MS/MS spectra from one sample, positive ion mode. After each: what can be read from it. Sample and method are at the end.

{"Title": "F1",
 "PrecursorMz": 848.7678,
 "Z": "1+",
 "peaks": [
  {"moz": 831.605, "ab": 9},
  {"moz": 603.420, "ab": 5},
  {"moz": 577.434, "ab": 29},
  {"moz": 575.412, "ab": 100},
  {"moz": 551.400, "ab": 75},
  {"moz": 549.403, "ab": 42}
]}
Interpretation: Tentative composition C53H102NO6+. Much of the strong signal is not assigned to this ion. Retention 27.8 min.

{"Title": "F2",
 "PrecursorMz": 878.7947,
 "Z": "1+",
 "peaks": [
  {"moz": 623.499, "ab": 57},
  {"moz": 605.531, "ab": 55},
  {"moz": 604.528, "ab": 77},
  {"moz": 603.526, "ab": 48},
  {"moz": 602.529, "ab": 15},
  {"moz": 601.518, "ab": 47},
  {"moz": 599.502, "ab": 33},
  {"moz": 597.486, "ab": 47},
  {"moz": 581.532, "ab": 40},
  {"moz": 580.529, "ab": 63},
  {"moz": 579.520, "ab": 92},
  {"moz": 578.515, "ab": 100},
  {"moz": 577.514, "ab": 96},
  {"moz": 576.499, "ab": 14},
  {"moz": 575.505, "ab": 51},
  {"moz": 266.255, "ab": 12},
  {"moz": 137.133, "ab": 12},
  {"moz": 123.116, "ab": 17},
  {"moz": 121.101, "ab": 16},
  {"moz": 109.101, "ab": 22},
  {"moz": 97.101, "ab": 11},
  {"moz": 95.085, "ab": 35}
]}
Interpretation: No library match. No formula scored well. By mass alone: 137.133 C10H17+, 123.116 C9H15+, 121.101 C9H13+, 109.101 C8H13+, 97.101 C7H13+, 95.085 C7H11+. Retention 27.7 min.

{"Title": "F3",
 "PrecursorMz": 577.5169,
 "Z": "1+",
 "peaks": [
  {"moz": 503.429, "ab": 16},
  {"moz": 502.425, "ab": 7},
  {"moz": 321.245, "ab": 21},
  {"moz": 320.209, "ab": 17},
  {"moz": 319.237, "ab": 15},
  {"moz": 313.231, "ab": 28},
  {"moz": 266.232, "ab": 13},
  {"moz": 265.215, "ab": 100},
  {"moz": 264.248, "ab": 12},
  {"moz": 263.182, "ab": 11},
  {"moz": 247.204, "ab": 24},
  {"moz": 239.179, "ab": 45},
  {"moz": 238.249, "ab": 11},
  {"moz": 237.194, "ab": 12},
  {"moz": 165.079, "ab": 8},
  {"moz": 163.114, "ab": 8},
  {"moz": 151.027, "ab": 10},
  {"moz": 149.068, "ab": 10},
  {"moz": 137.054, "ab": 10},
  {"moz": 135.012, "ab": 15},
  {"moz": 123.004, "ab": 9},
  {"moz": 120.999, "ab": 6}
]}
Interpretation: Tentative composition C37H69O4+. Retention 27.6 min.

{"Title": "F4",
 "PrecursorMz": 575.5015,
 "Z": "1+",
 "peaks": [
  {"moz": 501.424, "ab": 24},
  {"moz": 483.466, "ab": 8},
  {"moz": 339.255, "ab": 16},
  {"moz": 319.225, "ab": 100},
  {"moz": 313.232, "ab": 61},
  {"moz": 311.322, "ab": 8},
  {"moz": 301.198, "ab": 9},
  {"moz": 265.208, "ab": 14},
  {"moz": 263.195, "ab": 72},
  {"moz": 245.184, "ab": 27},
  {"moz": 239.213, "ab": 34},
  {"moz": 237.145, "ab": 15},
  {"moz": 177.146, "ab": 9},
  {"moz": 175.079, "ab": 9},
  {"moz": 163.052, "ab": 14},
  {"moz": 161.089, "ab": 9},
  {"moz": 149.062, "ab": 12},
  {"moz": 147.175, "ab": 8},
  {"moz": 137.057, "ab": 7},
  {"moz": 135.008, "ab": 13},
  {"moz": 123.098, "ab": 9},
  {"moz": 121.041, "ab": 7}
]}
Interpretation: Tentative composition C37H67O4+. Much of the strong signal is not assigned to this ion. Retention 27.7 min.

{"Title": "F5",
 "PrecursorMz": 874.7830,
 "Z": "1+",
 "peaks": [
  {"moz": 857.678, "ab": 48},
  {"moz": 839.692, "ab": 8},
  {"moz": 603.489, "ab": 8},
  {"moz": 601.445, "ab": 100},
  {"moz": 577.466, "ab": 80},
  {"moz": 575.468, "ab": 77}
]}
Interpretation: The ion is C55H104NO6+. This scan alone may not settle the call. Retention 27.8 min.

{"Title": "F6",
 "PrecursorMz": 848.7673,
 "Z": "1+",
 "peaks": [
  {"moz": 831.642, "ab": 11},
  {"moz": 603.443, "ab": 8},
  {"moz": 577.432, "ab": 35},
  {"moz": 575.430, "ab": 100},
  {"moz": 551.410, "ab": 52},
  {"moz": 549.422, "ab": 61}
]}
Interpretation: The ion is C53H102NO6+. This scan alone may not settle the call. Much of the strong signal is not assigned to this ion. Retention 27.7 min.

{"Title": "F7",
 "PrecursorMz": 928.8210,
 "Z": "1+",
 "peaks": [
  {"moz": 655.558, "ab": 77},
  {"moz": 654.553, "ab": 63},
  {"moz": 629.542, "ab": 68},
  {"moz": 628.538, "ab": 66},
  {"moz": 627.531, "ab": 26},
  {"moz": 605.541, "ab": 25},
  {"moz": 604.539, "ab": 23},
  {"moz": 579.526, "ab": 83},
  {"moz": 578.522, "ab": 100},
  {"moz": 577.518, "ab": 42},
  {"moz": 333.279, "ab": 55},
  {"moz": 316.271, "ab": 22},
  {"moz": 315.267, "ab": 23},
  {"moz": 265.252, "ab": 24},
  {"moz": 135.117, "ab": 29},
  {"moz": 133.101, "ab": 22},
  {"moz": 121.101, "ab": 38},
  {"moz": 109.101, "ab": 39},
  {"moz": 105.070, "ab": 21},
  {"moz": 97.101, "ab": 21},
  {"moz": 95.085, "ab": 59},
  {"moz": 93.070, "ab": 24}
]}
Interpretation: The ion is C59H108NO6+. Likely class: Glycerolipids. The selected precursor is its M+2 isotope peak. Retention 27.8 min.

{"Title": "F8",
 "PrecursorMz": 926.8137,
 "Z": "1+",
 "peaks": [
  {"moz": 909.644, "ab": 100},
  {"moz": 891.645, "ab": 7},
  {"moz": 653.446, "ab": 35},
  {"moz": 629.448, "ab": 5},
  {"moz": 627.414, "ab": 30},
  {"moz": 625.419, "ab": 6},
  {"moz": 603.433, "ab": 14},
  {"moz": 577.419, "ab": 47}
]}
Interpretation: The ion is C59H108NO6+. This scan alone may not settle the call. Much of the strong signal is not assigned to this ion. Retention 27.8 min.

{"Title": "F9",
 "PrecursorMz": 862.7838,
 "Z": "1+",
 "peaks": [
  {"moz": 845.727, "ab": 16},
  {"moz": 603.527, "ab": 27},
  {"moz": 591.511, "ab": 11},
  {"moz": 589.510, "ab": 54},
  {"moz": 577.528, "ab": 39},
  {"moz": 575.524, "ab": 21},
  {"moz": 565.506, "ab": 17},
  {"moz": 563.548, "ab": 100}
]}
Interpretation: The ion is C54H104NO6+. Retention 27.8 min.

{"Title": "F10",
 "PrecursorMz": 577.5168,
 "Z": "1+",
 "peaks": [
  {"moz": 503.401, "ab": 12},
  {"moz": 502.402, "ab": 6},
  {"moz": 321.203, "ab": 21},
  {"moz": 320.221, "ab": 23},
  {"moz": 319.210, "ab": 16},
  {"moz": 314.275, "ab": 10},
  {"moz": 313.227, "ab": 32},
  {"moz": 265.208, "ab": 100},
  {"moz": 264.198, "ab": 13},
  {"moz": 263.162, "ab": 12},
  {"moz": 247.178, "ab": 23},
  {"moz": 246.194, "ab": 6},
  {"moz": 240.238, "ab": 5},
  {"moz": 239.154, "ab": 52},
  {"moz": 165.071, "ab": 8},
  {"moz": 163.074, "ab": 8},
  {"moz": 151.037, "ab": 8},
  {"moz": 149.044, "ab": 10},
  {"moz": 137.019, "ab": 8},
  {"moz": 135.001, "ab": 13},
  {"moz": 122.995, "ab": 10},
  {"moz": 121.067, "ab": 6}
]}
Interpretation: The ion is C37H69O4+. This scan alone may not settle the call. Much of the strong signal is not assigned to this ion. Retention 27.7 min.

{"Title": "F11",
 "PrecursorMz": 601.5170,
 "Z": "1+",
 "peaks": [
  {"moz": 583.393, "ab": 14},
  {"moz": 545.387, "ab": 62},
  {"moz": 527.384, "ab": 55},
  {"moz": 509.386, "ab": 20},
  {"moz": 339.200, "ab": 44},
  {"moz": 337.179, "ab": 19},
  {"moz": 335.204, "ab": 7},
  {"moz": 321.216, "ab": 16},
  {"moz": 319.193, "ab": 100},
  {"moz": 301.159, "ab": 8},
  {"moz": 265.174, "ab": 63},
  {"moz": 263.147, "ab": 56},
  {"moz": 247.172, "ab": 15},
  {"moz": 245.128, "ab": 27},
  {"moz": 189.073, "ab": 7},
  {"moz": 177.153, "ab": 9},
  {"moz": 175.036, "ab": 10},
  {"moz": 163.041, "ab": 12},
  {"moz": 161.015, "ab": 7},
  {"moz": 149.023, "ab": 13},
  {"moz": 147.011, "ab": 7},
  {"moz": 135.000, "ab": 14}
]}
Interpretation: Tentative composition C39H69O4+. This scan alone may not settle the call. Much of the strong signal is not assigned to this ion. Retention 27.6 min.

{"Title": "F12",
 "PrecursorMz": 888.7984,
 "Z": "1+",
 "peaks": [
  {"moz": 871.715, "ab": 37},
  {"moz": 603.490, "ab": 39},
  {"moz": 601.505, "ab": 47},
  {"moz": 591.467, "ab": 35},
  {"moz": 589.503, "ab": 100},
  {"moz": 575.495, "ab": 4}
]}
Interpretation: The ion is C56H106NO6+. This scan alone may not settle the call. Retention 27.8 min.

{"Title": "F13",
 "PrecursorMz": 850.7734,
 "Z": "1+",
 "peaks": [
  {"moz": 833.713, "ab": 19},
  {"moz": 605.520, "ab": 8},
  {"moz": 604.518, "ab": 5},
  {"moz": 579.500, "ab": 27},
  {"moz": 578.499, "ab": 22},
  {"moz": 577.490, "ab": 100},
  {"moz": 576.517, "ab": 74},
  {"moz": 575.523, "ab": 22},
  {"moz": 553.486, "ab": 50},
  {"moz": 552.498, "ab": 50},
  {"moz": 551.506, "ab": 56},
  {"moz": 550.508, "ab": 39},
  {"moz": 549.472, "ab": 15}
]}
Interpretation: Tentative composition C53H102NO6+. The selected precursor is its M+2 isotope peak. Retention 27.7 min.

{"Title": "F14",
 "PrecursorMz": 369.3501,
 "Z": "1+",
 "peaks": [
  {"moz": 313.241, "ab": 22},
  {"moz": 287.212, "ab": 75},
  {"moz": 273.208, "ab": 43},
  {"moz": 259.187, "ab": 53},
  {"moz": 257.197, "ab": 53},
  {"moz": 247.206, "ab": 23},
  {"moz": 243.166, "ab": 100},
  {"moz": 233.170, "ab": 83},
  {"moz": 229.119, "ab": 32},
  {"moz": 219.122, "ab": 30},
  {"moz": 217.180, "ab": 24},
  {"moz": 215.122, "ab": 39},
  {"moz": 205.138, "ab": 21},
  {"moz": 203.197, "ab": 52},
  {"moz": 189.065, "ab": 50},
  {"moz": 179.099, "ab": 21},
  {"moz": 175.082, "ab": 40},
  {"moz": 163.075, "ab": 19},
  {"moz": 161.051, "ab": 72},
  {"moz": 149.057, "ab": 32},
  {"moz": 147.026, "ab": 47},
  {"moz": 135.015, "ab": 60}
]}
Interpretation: The ion is C27H45+. This scan alone may not settle the call. Much of the strong signal is not assigned to this ion. Retention 27.8 min.

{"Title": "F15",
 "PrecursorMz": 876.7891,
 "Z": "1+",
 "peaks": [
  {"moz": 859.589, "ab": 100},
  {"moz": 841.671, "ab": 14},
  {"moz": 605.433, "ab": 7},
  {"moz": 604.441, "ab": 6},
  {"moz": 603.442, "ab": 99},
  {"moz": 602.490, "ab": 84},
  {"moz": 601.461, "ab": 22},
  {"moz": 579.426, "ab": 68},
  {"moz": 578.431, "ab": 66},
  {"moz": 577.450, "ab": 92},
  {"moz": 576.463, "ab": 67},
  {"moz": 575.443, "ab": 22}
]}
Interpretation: Tentative composition C55H104NO6+. The selected precursor is its M+2 isotope peak. Retention 27.7 min.

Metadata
Sample origin: Homo sapiens
Mass spectrometer: LTQ Velos ETD
Material: blood plasma
Clinical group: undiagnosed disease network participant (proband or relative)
Method: LC-MS/MS lipidomics positive mode
Project: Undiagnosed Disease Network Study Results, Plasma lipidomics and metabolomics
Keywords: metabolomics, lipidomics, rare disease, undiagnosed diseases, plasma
